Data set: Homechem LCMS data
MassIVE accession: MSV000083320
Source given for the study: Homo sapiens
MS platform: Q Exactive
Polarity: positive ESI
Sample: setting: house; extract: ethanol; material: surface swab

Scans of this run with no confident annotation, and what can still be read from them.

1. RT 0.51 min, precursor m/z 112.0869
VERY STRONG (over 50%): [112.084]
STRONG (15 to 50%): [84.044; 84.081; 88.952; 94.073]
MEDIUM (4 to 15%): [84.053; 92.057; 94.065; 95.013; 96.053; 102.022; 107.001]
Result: Fragments with one fitting formula: 84.081 C5H10N+. Often a marker: 84.081 (lysine or pipecolate immonium); isomers are possible.

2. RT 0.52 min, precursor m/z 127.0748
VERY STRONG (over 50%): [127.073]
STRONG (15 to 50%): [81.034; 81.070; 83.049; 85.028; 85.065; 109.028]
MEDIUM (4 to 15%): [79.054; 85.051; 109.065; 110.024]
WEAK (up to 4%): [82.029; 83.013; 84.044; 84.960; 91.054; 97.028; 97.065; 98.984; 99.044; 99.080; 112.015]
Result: Precursor loses C2H2O to 85.065, C3H6 to 85.028, CH2O2 to 81.070, C2H6O to 81.034. Fragments with one fitting formula: 85.065 C5H9O+, 85.028 C4H5O2+, 83.049 C5H7O+, 81.070 C6H9+, 81.034 C5H5O+.

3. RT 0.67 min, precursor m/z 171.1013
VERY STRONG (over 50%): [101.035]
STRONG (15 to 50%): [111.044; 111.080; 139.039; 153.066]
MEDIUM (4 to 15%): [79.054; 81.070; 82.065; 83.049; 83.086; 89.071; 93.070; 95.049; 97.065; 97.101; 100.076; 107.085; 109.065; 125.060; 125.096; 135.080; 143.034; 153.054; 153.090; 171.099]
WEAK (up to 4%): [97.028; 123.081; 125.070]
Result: Precursor loses H2O to 153.090, C2H6O to 125.060, C2H4O2 to 111.080. Likely formula C9H14O3 ([M+H]+, ion C9H15O3+).

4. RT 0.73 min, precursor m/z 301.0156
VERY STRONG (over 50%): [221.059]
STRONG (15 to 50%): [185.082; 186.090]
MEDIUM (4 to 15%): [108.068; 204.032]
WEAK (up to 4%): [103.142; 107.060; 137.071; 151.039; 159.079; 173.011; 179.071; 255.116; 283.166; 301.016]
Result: Precursor loses SO3 to 221.059. Candidate ion formulas, none certain: C10H10ClN4O3S+ 0.34.

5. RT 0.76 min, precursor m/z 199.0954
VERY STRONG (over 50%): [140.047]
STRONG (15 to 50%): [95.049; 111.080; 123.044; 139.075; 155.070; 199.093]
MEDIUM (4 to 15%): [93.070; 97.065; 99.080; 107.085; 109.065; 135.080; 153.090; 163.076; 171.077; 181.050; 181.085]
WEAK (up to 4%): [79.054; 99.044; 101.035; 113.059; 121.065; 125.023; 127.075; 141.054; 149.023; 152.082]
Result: Precursor loses C2H4O2 to 139.075. Likely formula C10H14O4 ([M+H]+, ion C10H15O4+). A better scan would help confirm this. Estimated probability 0.76.

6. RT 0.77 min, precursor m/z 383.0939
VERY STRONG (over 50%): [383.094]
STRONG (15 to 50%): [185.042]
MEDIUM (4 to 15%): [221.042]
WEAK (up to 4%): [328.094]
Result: Precursor loses C6H10O5 to 221.042. Likely formula C15H20O10 ([M+Na]+, ion C15H20NaO10+). Estimated probability 0.79.
Chance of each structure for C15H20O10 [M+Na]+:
  Benzoic acid + 1O, 2MeO, O-Hex, COc1cc(C(=O)OC2OC(CO)C(O)C(O)C2O)cc(OC)c1O: 0.11
  Glucosyringic acid, COc1cc(C(=O)O)cc(OC)c1OC1OC(CO)C(O)C(O)C1O: 0.10
  COc1cc(C(=O)OC2OC(CO)C(O)C(O)C2O)cc(O)c1OC: 0.09
  CCOC(=O)c1cc(O)c(O)c(OC2OC(CO)C(O)C(O)C2O)c1 (in silico): 0.04
  something else: 0.66

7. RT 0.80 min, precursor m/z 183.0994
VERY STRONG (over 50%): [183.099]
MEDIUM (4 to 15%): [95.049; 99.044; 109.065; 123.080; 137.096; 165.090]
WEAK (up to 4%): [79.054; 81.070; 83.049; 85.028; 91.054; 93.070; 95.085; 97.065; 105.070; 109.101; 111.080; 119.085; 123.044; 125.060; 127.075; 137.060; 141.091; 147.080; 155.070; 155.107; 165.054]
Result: Fragments with one fitting formula: 137.096 C9H13O+, 127.075 C7H11O2+, 125.060 C7H9O2+, 119.085 C9H11+, 109.065 C7H9O+.

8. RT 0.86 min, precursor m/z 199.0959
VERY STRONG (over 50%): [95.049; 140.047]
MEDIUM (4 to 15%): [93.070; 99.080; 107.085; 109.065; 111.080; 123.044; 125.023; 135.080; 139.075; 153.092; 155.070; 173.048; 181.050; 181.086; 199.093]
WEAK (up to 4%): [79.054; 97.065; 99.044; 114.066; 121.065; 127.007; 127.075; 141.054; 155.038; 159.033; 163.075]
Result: Likely formula C10H14O4 ([M+H]+, ion C10H15O4+). A better scan would help confirm this. Estimated probability 0.79.

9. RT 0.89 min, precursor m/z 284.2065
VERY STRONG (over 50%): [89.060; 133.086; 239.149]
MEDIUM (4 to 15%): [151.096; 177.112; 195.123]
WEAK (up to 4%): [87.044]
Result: Precursor loses C2H7N to 239.149. [M+NH4]+ of C12H26O6; best candidate, uncertain: 3,6,9,12,15-Pentaoxaheptadecan-1-ol, CCOCCOCCOCCOCCOCCO. Likely class: Organooxygen compounds. Estimated probability 0.55.
Chance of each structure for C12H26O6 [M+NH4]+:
  3,6,9,12,15-Pentaoxaheptadecan-1-ol, CCOCCOCCOCCOCCOCCO: 0.55
  something else: 0.45

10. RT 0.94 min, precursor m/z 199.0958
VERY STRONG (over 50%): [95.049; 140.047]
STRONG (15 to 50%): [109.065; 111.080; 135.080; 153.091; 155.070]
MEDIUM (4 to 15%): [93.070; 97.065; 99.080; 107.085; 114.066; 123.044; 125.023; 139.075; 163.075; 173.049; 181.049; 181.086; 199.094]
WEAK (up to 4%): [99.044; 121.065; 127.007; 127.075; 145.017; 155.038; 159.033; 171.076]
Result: Precursor loses CH2O2 to 153.091. Likely formula C10H14O4 ([M+H]+, ion C10H15O4+). A better scan would help confirm this. Estimated probability 0.71.

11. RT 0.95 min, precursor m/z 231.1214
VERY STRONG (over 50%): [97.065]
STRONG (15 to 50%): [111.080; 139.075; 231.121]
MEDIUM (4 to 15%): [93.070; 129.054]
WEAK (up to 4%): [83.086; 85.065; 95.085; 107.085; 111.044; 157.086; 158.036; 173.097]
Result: Tentative composition C11H19O5+. This ion alone may not settle the call. Estimated probability 0.73.

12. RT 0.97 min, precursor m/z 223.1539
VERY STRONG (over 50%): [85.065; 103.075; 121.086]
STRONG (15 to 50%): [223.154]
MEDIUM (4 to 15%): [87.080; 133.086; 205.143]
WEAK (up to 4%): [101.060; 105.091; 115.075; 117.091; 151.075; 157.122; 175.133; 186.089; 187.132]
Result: Precursor loses H2O to 205.143. [M+H]+ of C10H22O5; best candidate, uncertain: CC(CO)(CO)COCC(C)(CO)CO. Estimated probability 0.53.
Chance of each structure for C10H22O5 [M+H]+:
  CC(CO)(CO)COCC(C)(CO)CO: 0.53
  CCC(O)(CO)COCC(O)(CC)CO: 0.05
  something else: 0.42

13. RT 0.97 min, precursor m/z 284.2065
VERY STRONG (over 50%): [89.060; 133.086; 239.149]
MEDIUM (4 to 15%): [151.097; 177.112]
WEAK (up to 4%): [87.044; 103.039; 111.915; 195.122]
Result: Precursor loses C2H7N to 239.149. [M+NH4]+ of C12H26O6; best candidate, uncertain: 3,6,9,12,15-Pentaoxaheptadecan-1-ol, CCOCCOCCOCCOCCOCCO. Likely class: Organooxygen compounds. Estimated probability 0.55.
Chance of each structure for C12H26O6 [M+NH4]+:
  3,6,9,12,15-Pentaoxaheptadecan-1-ol, CCOCCOCCOCCOCCOCCO: 0.55
  something else: 0.45

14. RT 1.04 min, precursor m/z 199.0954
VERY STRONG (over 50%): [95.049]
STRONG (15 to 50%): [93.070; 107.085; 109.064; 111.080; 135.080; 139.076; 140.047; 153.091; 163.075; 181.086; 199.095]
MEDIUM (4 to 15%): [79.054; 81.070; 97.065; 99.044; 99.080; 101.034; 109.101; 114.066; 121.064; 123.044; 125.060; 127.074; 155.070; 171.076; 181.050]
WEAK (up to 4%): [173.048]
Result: Precursor loses 2 H2O to 163.075, CH2O2 to 153.091, C2H4O2 to 139.076. Likely formula C10H14O4 ([M+H]+, ion C10H15O4+). A better scan would help confirm this. Estimated probability 0.73.

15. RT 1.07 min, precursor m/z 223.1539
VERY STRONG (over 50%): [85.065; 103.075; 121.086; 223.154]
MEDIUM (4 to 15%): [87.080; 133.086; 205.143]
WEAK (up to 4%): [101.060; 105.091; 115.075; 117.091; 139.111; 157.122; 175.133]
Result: Precursor loses H2O to 205.143. [M+H]+ of C10H22O5; best candidate, uncertain: CC(CO)(CO)COCC(C)(CO)CO. Estimated probability 0.53.
Chance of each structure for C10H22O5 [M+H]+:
  CC(CO)(CO)COCC(C)(CO)CO: 0.53
  CCC(O)(CO)COCC(O)(CC)CO: 0.05
  something else: 0.42

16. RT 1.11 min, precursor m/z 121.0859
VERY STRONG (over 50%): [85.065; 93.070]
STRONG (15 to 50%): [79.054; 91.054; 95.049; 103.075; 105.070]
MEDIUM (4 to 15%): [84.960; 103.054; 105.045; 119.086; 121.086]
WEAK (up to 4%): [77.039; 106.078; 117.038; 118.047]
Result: Precursor loses H2O to 103.075, 2 H2O to 85.065. Ion formula C5H13O3+; adduct and structure open. Possibly formed in the source.

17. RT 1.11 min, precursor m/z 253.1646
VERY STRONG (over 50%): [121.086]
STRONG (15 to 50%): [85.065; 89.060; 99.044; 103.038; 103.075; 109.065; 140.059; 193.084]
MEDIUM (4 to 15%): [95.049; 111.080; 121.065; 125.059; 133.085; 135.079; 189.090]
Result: Likely formula C11H24O6 ([M+H]+, ion C11H25O6+). Estimated probability 0.76.
Chance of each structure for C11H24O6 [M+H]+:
  CC(CO)(CO)COCOCC(C)(CO)CO: 0.24
  COCC(CO)(CO)COCC(C)(CO)CO (in silico): 0.03
  something else: 0.73

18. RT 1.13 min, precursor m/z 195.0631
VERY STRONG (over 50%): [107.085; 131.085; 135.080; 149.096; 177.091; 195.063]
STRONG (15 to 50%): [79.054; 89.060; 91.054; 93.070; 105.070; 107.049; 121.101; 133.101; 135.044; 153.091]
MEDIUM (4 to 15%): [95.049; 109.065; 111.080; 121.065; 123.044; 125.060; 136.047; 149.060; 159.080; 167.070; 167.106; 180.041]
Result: Tentative composition C8H12NaO4+.

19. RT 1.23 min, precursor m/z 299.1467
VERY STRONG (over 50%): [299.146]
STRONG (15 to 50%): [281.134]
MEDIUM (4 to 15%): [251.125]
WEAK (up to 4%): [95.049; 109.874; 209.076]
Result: Likely formula C13H24O6 ([M+Na]+, ion C13H24NaO6+). Estimated probability 0.83.
